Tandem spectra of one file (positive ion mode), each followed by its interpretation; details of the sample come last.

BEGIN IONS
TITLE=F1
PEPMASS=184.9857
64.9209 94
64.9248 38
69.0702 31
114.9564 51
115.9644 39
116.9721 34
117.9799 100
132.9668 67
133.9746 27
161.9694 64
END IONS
Likely inorganic or metal-containing ion. RT 3.6 min.

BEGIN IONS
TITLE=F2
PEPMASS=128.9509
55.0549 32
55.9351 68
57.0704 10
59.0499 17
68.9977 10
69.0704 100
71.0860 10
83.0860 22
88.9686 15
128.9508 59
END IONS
Unknown. RT 3.6 min.

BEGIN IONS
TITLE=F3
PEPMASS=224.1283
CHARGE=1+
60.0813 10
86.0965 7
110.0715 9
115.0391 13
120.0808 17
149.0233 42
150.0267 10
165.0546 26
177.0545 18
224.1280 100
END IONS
Tentative composition C12H18NO3+. The call may need more than this one scan. RT 3.6 min.

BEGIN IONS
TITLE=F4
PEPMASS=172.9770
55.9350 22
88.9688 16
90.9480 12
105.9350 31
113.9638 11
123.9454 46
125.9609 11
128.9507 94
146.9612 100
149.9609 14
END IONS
Likely inorganic or metal-containing ion. RT 3.6 min.

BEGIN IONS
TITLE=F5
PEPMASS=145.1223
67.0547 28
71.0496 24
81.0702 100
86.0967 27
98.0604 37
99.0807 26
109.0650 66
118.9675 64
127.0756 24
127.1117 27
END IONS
Precursor loses H2O to 127.1117, C2H6O to 99.0807. Small ions: 127.1117 C8H15O+, 99.0807 C6H11O+, 86.0967 C5H12N+, 71.0496 C4H7O+. RT 3.6 min.

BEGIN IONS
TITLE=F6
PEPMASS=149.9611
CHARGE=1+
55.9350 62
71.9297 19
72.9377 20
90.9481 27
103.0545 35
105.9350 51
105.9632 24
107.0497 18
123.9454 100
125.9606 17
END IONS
Likely inorganic or metal-containing ion. RT 3.7 min.

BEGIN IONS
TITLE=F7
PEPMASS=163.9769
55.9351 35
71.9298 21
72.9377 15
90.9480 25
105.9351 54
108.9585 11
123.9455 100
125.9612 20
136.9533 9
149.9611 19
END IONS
Likely inorganic or metal-containing ion. RT 3.8 min.

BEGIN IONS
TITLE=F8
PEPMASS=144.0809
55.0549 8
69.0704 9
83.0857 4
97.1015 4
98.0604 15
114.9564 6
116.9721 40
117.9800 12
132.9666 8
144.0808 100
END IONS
Composition C10H10N+; not identified further. This ion alone may not settle the call. RT 3.8 min.

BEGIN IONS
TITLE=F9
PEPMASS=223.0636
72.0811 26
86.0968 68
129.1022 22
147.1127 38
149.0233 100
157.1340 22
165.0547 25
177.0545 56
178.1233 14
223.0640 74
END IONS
Unknown. RT 4.2 min.

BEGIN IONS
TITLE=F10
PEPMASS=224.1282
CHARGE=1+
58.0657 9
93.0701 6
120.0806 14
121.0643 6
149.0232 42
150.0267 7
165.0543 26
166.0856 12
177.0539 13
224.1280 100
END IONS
Tentative composition C12H18NO3+. The call may need more than this one scan. RT 4.3 min.

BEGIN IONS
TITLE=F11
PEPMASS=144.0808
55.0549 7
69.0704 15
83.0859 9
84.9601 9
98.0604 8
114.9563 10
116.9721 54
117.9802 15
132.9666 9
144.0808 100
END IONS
Composition C10H10N+; not identified further. This ion alone may not settle the call. RT 4.3 min.

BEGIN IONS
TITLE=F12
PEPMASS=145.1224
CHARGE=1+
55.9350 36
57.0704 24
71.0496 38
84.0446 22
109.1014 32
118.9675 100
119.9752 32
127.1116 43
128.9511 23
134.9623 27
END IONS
C8H17O2+; most likely C8H16O2 as [M+H]+. No structure assigned. RT 4.3 min.

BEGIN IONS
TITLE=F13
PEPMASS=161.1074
103.9399 8
115.9638 5
116.9719 9
117.9797 10
121.9498 11
132.9667 8
144.0807 100 C10H10N+ (loss of NH3)
145.0844 5
END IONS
[M+H]+ of C10H12N2; best candidate, uncertain: Tryptamine, NCCc1c[nH]c2ccccc12. Class: Indoles and derivatives. RT 4.3 min.
Structure candidates for C10H12N2 [M+H]+, most likely first: 65% Tryptamine, NCCc1c[nH]c2ccccc12 | 35% not listed

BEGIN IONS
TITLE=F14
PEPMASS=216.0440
86.0968 27
127.1120 8
129.1021 8
143.0274 100 C5H7N2OS+ (loss of C2H3NO2)
144.0314 6
152.0277 15 C6H6N3S+ (loss of CH2O2 + H2O)
155.0695 8
198.0326 12 C7H8N3O2S+ (loss of H2O)
204.1342 6
216.0441 61 C7H10N3O3S+ (precursor)
END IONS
Tentative composition C7H10N3O3S+. RT 4.3 min.

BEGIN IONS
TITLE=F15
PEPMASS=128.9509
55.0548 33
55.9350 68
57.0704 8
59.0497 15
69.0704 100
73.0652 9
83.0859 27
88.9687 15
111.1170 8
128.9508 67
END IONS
Unknown. RT 4.6 min.

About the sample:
Source: Pavona decussata
Acquired on: ThermoTM Q-ExactiveTM mass spectrometer
Study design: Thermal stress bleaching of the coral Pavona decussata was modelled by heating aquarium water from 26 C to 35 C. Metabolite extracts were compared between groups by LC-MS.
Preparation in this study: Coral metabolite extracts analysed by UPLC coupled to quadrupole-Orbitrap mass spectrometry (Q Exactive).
Run details: material: coral
Study: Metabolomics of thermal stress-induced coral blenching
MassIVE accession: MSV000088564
